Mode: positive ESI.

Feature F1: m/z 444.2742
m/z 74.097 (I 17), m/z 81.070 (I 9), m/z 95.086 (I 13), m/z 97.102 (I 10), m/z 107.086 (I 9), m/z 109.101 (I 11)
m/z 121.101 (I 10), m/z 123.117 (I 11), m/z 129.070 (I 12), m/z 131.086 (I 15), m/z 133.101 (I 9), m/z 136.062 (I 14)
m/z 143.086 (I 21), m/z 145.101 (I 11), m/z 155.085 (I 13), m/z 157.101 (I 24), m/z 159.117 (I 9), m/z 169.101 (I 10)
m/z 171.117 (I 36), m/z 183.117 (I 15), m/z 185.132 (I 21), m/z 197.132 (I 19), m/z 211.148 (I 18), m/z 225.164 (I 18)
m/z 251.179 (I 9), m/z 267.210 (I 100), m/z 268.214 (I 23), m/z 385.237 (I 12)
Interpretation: Tentative composition C26H38NO5+. (p = 0.79). Eluted at 5.9 min.
Peaks: 385.237 C24H33O4+ (C2H5NO lost) | 267.210 C20H27+ | 251.179 C19H23+ | 225.164 C17H21+ | 211.148 C16H19+ | 197.132 C15H17+ | 185.132 C14H17+ | 183.117 C14H15+ | 169.101 C13H13+ | 155.085 C12H11+ | 143.086 C11H11+ | 129.070 C10H9+ | 109.101 C8H13+ | 107.086 C8H11+ | 97.102 C7H13+ | 95.086 C7H11+ | 81.070 C6H9+ | 74.097 C4H12N+

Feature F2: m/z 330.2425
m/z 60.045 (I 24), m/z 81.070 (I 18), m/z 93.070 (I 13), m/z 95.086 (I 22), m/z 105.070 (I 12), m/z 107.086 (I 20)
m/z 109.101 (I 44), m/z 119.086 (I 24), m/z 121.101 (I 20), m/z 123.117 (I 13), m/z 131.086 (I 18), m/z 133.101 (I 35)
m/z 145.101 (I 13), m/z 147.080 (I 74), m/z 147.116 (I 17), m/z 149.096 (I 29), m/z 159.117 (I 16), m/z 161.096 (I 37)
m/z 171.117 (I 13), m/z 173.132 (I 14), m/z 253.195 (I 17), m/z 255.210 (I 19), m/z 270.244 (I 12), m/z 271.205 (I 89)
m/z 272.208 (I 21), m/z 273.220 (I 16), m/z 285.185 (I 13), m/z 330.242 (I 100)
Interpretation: Tentative composition C21H32NO2+. (p = 0.65). Eluted at 5.9 min.
Peaks: 330.242 C21H32NO2+ (precursor) | 285.185 C19H25O2+ (C2H7N lost) | 271.205 C19H27O+ (C2H5NO lost) | 255.210 C19H27+ (C2H5NO2 lost) | 253.195 C19H25+ (C2H7NO2 lost) | 161.096 C11H13O+ | 149.096 C10H13O+ | 147.080 C10H11O+ | 119.086 C9H11+ | 109.101 C8H13+ | 107.086 C8H11+ | 105.070 C8H9+ | 95.086 C7H11+ | 93.070 C7H9+ | 81.070 C6H9+ | 60.045 C2H6NO+

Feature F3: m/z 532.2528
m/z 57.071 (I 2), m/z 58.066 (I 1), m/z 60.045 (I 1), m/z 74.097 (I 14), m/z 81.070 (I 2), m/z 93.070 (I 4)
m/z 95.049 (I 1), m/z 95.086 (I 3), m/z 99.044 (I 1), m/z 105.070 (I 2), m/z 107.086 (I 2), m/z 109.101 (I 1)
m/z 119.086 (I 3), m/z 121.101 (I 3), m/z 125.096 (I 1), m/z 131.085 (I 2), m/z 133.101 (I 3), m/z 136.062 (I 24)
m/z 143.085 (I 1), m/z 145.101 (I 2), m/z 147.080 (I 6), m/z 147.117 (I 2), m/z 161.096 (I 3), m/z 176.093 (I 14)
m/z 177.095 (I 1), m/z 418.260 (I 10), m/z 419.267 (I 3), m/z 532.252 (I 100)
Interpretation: Fragments with one fitting formula: 161.096 C11H13O+, 147.080 C10H11O+, 143.085 C11H11+, 125.096 C8H13O+, 119.086 C9H11+, 109.101 C8H13+, 107.086 C8H11+, 105.070 C8H9+, 99.044 C5H7O2+, 95.086 C7H11+, 95.049 C6H7O+, 93.070 C7H9+, 81.070 C6H9+, 74.097 C4H12N+, 60.045 C2H6NO+, 58.066 C3H8N+. Eluted at 5.9 min.

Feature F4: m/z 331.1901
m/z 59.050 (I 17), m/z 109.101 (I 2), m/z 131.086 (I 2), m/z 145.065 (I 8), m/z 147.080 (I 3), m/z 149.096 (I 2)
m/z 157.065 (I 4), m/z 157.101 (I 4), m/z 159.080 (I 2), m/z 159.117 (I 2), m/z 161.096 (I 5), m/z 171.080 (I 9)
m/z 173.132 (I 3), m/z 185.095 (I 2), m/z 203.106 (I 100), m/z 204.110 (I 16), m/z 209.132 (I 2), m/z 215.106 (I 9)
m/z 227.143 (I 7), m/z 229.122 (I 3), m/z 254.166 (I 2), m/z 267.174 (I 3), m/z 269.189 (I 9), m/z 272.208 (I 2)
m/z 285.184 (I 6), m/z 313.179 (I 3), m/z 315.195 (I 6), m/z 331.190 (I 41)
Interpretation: Tentatively 15-Hydroxy-7-oxodehydroabietic acid, CC(C)(O)c1ccc2c(c1)C(=O)CC1C(C)(C(=O)O)CCCC21C (C20H26O4, [M+H]+). (p = 0.53). Eluted at 6.0 min.
Candidates for C20H26O4 [M+H]+, with the chance of each: 53% 15-Hydroxy-7-oxodehydroabietic acid, CC(C)(O)c1ccc2c(c1)C(=O)CC1C(C)(C(=O)O)CCCC21C | 47% other
Peaks: 331.190 C20H27O4+ (precursor) | 285.184 C19H25O2+ (CH2O2 lost) | 269.189 C19H25O+ (CH2O3 lost) | 227.143 C16H19O+ | 215.106 C14H15O2+ | 203.106 C13H15O2+ | 171.080 C12H11O+ | 161.096 C11H13O+ | 145.065 C10H9O+ | 59.050 C3H7O+

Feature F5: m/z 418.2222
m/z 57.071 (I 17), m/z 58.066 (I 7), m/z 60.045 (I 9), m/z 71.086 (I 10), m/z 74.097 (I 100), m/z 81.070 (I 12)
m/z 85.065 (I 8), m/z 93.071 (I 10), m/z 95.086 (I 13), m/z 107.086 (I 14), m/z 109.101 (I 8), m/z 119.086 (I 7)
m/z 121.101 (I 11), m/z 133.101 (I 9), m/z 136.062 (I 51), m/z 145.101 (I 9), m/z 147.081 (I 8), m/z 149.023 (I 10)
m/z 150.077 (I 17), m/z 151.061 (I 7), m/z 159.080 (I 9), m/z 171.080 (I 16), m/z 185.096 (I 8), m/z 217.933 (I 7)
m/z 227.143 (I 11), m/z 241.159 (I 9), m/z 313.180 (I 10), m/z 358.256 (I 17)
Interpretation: Ion formula C23H32NO6+; adduct and structure open. This scan alone may not settle the call. (p = 0.97). Eluted at 6.0 min.
Peaks: 313.180 C20H25O3+ | 241.159 C17H21O+ | 227.143 C16H19O+ | 185.096 C13H13O+ | 171.080 C12H11O+ | 159.080 C11H11O+ | 150.077 C5H12NO4+ | 149.023 C8H5O3+ | 147.081 C10H11O+ | 119.086 C9H11+ | 109.101 C8H13+ | 107.086 C8H11+ | 95.086 C7H11+ | 93.071 C7H9+ | 85.065 C5H9O+ | 81.070 C6H9+ | 71.086 C5H11+ | 57.071 C4H9+

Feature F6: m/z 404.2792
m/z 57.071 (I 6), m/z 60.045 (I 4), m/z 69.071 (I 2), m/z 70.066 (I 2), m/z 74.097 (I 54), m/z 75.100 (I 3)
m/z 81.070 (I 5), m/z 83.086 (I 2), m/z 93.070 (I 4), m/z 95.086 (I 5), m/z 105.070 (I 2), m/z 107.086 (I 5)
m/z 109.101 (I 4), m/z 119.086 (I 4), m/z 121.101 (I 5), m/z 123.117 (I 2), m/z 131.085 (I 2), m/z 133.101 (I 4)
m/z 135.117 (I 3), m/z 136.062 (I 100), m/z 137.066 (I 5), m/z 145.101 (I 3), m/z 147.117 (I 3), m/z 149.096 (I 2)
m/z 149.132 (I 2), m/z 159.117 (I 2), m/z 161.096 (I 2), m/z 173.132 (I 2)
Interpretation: Ion formula C24H38NO4+; adduct and structure open. This scan alone may not settle the call. Eluted at 6.0 min.

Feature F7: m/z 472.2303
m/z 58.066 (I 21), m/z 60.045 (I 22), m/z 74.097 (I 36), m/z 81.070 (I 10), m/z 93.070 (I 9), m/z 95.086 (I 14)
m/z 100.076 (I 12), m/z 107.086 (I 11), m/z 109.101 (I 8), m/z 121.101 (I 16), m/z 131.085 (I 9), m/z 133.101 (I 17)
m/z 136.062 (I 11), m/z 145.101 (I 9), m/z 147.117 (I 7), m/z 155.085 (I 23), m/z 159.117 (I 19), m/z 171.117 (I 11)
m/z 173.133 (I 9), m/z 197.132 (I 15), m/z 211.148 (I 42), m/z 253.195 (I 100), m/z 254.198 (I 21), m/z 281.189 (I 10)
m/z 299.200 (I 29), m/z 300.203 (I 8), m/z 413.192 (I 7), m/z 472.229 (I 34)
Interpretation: Fragments with one fitting formula: 155.085 C12H11+, 109.101 C8H13+, 107.086 C8H11+, 100.076 C5H10NO+, 95.086 C7H11+, 93.070 C7H9+, 81.070 C6H9+, 74.097 C4H12N+. Eluted at 6.0 min.

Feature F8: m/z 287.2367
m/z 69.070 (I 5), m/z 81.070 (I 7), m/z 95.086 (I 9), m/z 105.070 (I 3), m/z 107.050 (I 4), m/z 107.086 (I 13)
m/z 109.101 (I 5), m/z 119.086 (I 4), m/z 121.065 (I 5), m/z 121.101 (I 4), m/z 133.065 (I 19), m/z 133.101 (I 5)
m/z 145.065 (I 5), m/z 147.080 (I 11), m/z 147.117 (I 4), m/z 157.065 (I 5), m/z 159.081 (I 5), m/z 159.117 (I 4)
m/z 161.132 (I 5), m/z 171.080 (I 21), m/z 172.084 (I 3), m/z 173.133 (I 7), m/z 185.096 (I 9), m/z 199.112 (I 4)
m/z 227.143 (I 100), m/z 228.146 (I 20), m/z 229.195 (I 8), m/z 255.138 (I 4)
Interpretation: Tentative composition C20H31O+. Much of the strong signal is not assigned to this ion. Eluted at 6.0 min.

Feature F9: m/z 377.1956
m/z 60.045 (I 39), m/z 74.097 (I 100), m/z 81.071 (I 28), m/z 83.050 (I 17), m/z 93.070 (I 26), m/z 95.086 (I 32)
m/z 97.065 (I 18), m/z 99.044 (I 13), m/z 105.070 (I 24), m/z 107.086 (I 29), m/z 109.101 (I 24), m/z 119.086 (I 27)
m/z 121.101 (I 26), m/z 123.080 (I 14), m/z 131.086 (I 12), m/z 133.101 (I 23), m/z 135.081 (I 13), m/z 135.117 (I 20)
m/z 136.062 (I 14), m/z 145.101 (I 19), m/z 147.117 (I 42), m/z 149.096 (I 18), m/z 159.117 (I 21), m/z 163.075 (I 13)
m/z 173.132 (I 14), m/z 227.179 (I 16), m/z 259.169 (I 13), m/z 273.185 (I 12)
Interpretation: Tentative composition C21H29O6+. (p = 0.65). Eluted at 6.0 min.
Peaks: 273.185 C18H25O2+ | 259.169 C17H23O2+ | 227.179 C17H23+ | 163.075 C10H11O2+ | 149.096 C10H13O+ | 135.081 C9H11O+ | 123.080 C8H11O+ | 119.086 C9H11+ | 109.101 C8H13+ | 107.086 C8H11+ | 105.070 C8H9+ | 99.044 C5H7O2+ | 97.065 C6H9O+ | 95.086 C7H11+ | 93.070 C7H9+ | 83.050 C5H7O+ | 81.071 C6H9+

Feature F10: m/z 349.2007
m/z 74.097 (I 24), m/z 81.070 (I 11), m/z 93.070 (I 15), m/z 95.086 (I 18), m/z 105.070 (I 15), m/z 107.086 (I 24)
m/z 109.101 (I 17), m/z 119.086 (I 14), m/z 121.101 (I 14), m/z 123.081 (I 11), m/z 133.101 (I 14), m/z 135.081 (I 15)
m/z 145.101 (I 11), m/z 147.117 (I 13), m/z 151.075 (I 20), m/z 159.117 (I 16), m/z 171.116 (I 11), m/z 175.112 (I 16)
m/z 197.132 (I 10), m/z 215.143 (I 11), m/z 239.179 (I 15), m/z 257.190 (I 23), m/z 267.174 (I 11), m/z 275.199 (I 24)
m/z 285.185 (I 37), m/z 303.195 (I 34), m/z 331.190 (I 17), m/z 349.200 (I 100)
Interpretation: Likely formula C20H28O5 ([M+H]+, ion C20H29O5+). (p = 0.90). Eluted at 6.1 min.
Peaks: 349.200 C20H29O5+ (precursor) | 303.195 C19H27O3+ (CH2O2 lost) | 285.185 C19H25O2+ (CH2O2 + H2O lost) | 267.174 C19H23O+ (CH6O4 lost) | 257.190 C18H25O+ (C2H4O4 lost) | 239.179 C18H23+ | 215.143 C15H19O+ | 197.132 C15H17+ | 175.112 C12H15O+ | 151.075 C9H11O2+ | 135.081 C9H11O+ | 123.081 C8H11O+ | 119.086 C9H11+ | 109.101 C8H13+ | 107.086 C8H11+ | 105.070 C8H9+ | 95.086 C7H11+ | 93.070 C7H9+ | 81.070 C6H9+

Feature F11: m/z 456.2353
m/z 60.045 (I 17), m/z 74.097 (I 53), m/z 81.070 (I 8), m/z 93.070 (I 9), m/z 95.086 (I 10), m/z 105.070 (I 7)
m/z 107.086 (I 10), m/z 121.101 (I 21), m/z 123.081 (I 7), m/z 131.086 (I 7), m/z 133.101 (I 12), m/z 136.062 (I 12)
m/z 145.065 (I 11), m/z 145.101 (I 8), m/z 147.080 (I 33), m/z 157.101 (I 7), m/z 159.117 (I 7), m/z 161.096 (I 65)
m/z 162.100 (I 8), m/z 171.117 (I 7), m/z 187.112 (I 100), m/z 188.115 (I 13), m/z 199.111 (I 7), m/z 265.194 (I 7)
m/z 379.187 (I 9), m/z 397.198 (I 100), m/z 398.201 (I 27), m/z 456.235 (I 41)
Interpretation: Tentative composition C24H35NNaO6+. Another ion of the same compound would help confirm this. (p = 0.56). Eluted at 6.1 min.
Peaks: 456.235 C24H35NNaO6+ (precursor) | 397.198 C22H30NaO5+ (C2H5NO lost) | 199.111 C14H15O+ | 187.112 C13H15O+ | 161.096 C11H13O+ | 147.080 C10H11O+ | 145.065 C10H9O+ | 123.081 C8H11O+ | 107.086 C8H11+ | 105.070 C8H9+ | 95.086 C7H11+ | 93.070 C7H9+ | 81.070 C6H9+ | 74.097 C4H12N+ | 60.045 C2H6NO+

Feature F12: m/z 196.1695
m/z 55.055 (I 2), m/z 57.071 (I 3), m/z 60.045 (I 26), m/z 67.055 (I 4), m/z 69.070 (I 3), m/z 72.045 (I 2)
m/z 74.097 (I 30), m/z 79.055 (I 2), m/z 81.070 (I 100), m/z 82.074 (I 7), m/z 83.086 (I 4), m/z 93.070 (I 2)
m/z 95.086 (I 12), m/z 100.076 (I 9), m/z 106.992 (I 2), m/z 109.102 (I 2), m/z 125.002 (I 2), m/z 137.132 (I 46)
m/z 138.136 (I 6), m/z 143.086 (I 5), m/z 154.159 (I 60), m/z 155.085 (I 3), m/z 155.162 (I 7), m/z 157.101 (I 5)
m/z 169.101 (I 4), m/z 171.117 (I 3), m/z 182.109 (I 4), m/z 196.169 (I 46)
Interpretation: Likely formula C12H21NO ([M+H]+, ion C12H22NO+). (p = 0.88). Eluted at 6.1 min.
Peaks: 196.169 C12H22NO+ (precursor) | 154.159 C10H20N+ (C2H2O lost) | 137.132 C10H17+ (C2H5NO lost) | 100.076 C5H10NO+ (C7H12 lost) | 95.086 C7H11+ | 81.070 C6H9+ | 74.097 C4H12N+ | 60.045 C2H6NO+

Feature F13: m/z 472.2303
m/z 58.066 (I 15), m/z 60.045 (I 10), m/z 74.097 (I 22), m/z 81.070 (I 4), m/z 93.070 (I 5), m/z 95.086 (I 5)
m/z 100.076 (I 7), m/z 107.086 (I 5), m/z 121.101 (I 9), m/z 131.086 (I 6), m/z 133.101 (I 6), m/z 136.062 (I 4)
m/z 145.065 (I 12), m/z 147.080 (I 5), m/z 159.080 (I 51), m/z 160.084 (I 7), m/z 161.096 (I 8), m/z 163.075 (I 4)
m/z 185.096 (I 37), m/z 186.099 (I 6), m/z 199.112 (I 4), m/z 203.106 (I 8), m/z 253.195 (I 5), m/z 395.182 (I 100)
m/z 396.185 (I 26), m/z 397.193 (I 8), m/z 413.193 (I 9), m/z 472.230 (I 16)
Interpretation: Fragments with one fitting formula: 161.096 C11H13O+, 159.080 C11H11O+, 145.065 C10H9O+, 107.086 C8H11+, 100.076 C5H10NO+, 95.086 C7H11+, 93.070 C7H9+, 74.097 C4H12N+. Ranked ion formulas (unconfirmed): C24H35NNaO7+ (69% of fragment height). Eluted at 6.1 min.

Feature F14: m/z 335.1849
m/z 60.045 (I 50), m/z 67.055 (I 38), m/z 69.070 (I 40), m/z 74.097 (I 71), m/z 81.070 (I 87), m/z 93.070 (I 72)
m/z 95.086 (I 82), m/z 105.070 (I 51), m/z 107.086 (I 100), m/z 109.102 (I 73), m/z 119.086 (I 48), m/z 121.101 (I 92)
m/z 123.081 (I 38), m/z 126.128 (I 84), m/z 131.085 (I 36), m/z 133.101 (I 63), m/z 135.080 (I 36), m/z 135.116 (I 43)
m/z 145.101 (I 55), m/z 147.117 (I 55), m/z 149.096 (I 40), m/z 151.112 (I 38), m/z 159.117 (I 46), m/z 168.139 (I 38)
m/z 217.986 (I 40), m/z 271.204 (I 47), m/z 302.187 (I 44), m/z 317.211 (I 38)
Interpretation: Tentative composition C19H27O5+. (p = 0.86). Eluted at 6.1 min.
Peaks: 151.112 C10H15O+ | 149.096 C10H13O+ | 135.080 C9H11O+ | 123.081 C8H11O+ | 119.086 C9H11+ | 109.102 C8H13+ | 107.086 C8H11+ | 105.070 C8H9+ | 95.086 C7H11+ | 93.070 C7H9+ | 81.070 C6H9+ | 69.070 C5H9+ | 67.055 C5H7+

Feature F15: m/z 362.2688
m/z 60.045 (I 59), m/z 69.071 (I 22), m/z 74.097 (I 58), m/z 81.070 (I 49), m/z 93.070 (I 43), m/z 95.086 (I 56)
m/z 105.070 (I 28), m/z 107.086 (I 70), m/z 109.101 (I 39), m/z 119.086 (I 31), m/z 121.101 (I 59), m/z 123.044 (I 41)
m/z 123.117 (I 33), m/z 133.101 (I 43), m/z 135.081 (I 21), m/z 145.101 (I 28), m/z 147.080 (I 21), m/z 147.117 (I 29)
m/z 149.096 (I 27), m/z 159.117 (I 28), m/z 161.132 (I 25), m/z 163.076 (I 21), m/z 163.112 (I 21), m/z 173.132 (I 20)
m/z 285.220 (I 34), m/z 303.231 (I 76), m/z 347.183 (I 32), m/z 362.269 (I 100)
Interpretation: Ion formula C22H36NO3+; adduct and structure open. (p = 1.00). Eluted at 6.1 min.
Peaks: 362.269 C22H36NO3+ (precursor) | 163.112 C11H15O+ | 163.076 C10H11O2+ | 161.132 C12H17+ | 149.096 C10H13O+ | 147.080 C10H11O+ | 135.081 C9H11O+ | 123.044 C7H7O2+ | 119.086 C9H11+ | 109.101 C8H13+ | 107.086 C8H11+ | 105.070 C8H9+ | 95.086 C7H11+ | 93.070 C7H9+ | 81.070 C6H9+ | 74.097 C4H12N+ | 69.071 C5H9+ | 60.045 C2H6NO+

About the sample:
Source given for the study: environmental samples
Mass spectrometer: Q Exactive HF
Preparation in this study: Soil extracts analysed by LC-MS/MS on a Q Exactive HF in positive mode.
Setting: forest
Method: positive mode LC-MS/MS, Q Exactive HF
Material: forest soil
Project: Tuebingen Forest Soil Meta-Metabolome
